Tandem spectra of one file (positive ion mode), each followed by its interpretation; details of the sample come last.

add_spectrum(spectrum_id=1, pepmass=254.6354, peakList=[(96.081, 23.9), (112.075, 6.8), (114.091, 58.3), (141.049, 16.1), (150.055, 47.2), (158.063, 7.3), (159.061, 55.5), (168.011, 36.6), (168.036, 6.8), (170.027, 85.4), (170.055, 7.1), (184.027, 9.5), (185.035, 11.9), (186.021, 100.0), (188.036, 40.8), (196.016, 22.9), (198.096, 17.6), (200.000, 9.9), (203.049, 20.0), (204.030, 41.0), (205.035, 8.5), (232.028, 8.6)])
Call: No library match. Formula: undetermined. Elutes at 1.2 min.

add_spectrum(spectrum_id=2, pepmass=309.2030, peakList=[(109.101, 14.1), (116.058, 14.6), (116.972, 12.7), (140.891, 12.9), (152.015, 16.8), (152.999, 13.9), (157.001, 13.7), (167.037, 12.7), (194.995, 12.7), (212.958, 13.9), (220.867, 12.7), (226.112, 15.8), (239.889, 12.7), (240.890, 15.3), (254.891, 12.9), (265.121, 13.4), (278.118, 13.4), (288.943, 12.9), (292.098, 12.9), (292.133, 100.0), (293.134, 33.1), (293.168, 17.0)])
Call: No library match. Formula: undetermined. Fragments with one fitting formula: 109.101 C8H13+. Elutes at 7.5 min.

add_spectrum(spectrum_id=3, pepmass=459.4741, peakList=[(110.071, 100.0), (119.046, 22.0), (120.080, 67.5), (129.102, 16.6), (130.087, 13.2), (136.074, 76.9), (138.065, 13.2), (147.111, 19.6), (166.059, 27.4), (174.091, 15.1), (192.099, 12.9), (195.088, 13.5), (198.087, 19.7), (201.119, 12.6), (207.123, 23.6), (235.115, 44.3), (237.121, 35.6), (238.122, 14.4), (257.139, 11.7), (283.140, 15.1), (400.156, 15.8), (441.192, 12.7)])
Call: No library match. Formula: undetermined. Fragments with one fitting formula: 130.087 C6H12NO2+, 129.102 C6H13N2O+, 110.071 C5H8N3+. Commonly read as 110.071 (histidine immonium), though other structures fit. Elutes at 2.7 min.

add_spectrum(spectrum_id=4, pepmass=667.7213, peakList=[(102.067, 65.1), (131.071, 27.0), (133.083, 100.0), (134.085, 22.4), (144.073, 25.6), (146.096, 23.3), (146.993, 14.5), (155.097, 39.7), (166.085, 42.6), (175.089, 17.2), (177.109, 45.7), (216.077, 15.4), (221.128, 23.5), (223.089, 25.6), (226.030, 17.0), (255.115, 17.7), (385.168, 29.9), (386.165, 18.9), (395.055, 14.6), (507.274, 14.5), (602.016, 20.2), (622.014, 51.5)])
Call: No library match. Formula: undetermined. Fragments with one fitting formula: 146.096 C10H12N+, 131.071 C6H11O3+. Elutes at 3.1 min.

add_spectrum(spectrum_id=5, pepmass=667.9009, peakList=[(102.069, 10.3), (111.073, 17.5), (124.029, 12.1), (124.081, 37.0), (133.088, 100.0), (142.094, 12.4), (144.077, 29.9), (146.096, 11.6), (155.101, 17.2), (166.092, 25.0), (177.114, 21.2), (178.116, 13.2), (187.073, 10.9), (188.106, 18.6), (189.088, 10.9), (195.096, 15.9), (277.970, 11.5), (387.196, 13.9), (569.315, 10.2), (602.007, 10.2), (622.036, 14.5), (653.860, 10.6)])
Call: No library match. Formula: undetermined. Fragments with one fitting formula: 146.096 C10H12N+, 144.077 C5H10N3O2+. Elutes at 2.9 min.

add_spectrum(spectrum_id=6, pepmass=533.2911, peakList=[(129.102, 17.3, "C6H13N2O+"), (145.059, 37.5), (173.128, 100.0, "C8H17N2O2+"), (174.135, 15.3), (185.127, 17.5), (187.108, 16.1, "C8H15N2O3+"), (199.105, 16.0), (201.124, 39.8, "C9H17N2O3+"), (202.128, 18.4), (203.136, 15.0), (213.123, 30.4, "C10H17N2O3+"), (244.129, 48.9, "C10H18N3O4+"), (290.170, 21.4), (309.153, 17.3), (312.190, 17.4), (313.149, 73.0, "C12H25O9+"), (314.152, 18.4), (327.164, 33.4), (331.159, 34.3), (398.238, 16.7), (416.251, 14.2), (515.289, 15.0)])
Call: Likely formula C22H40N6O9 ([M+H]+, ion C22H41N6O9+). Confidence 0.73. Elutes at 2.4 min.

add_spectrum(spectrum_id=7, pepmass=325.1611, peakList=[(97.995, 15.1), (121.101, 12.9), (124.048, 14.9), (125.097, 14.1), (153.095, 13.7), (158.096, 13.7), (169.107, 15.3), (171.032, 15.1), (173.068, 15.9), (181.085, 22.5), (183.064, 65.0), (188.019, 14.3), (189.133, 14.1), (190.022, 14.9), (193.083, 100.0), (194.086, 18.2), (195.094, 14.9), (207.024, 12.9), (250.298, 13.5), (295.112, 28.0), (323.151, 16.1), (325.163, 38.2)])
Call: Ion formula probably C15H26NaO6+. This scan alone may not settle the call. Much of the strong signal is not assigned to this ion. Elutes at 3.0 min.

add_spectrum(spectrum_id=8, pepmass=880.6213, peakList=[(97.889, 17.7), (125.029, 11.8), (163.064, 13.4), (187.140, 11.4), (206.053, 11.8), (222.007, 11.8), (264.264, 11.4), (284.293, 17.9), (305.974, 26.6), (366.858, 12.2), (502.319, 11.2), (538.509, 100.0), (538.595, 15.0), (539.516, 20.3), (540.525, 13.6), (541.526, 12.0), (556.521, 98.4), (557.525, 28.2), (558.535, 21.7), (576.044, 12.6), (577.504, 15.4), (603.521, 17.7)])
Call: Ion formula probably C46H88NO14+. The selected precursor is its M+2 isotope peak. Elutes at 10.6 min.

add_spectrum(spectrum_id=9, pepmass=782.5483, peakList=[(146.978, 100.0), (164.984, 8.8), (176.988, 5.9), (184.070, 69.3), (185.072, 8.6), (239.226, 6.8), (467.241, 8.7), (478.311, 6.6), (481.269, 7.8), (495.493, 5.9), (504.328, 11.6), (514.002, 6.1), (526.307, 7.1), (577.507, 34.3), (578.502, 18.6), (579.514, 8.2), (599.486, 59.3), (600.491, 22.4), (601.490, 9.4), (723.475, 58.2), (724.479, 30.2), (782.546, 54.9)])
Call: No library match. Formula: undetermined. Precursor loses C3H9N to 723.475. Elutes at 8.6 min.

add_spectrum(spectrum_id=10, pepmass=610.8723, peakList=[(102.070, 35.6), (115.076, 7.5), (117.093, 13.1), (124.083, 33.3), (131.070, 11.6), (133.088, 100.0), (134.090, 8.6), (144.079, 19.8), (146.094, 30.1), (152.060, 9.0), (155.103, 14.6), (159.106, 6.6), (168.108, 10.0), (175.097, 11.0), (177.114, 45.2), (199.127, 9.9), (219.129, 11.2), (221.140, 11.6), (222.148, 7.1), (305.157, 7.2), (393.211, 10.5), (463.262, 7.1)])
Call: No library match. Formula: undetermined. Fragments with one fitting formula: 131.070 C6H11O3+, 115.076 C6H11O2+. Elutes at 3.2 min.

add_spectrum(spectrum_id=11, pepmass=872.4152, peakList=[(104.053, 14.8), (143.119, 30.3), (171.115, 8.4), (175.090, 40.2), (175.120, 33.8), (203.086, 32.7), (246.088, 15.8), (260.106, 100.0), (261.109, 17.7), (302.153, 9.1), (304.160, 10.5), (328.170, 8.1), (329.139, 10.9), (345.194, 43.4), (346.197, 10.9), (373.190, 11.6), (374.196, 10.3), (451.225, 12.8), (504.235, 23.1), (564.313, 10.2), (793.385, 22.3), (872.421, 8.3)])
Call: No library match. Formula: undetermined. Fragments with one fitting formula: 143.119 C7H15N2O+. Elutes at 3.1 min.

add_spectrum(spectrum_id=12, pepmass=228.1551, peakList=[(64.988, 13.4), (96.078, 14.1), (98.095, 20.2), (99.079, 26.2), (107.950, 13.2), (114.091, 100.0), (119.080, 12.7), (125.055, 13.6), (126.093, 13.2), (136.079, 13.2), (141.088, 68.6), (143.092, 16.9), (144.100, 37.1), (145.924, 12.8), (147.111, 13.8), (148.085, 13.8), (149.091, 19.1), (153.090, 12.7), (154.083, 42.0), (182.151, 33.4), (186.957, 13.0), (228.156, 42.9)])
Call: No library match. Formula: undetermined. Precursor loses CH2O2 to 182.151. Elutes at 3.5 min.

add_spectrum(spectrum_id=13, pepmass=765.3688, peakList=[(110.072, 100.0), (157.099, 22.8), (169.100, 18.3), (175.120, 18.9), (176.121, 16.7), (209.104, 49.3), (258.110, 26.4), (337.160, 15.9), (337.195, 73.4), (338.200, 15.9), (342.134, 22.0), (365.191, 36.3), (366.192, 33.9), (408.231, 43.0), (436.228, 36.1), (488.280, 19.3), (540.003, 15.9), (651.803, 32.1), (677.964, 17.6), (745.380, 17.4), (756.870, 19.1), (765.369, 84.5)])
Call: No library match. Formula: undetermined. Fragments with one fitting formula: 169.100 C13H13+. Elutes at 2.4 min.

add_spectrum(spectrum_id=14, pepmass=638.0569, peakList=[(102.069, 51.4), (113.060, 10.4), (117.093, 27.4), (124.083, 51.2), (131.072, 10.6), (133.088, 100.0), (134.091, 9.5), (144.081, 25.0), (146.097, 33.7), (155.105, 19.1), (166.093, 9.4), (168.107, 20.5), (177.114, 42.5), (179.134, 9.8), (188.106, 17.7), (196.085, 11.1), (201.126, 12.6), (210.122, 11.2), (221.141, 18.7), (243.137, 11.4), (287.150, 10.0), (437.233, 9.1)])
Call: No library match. Formula: undetermined. Fragments with one fitting formula: 144.081 C10H10N+, 113.060 C6H9O2+. Elutes at 3.1 min.

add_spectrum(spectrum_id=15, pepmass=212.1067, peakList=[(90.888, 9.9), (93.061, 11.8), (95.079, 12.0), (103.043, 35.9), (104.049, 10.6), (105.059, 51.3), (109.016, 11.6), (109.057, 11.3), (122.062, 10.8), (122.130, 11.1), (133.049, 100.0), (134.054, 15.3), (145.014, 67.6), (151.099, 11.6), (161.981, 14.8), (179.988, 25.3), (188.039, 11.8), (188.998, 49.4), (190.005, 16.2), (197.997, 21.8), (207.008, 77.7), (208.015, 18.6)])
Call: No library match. Formula: undetermined. Fragments with one fitting formula: 104.049 C7H6N+. Elutes at 3.4 min.

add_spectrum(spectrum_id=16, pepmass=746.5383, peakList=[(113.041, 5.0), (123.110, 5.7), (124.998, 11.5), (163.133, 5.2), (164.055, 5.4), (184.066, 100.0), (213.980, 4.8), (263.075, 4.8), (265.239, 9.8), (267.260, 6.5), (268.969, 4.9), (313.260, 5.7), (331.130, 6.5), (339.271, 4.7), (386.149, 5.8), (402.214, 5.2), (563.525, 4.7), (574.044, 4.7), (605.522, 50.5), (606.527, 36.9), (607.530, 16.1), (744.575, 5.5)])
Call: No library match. Formula: undetermined. Precursor loses C2H8NO4P to 605.522. Fragments with one fitting formula: 163.133 C8H19O3+. Elutes at 10.4 min.

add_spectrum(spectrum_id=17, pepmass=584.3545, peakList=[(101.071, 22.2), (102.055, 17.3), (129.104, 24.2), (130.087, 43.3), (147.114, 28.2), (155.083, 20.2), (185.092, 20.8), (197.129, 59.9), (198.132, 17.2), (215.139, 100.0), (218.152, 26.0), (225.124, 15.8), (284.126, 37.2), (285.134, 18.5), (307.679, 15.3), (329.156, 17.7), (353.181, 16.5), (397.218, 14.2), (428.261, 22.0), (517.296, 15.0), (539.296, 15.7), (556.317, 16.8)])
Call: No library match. Formula: undetermined. Precursor loses C2H7N to 539.296. Fragments with one fitting formula: 102.055 C4H8NO2+, 101.071 C4H9N2O+. Elutes at 2.8 min.

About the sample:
Source: Homo sapiens
Mass spectrometer: maXis
Material: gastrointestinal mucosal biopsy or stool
Method: organic extract, maXis
Project: Human dataset
Keywords: Human, Gastrointestinal tract
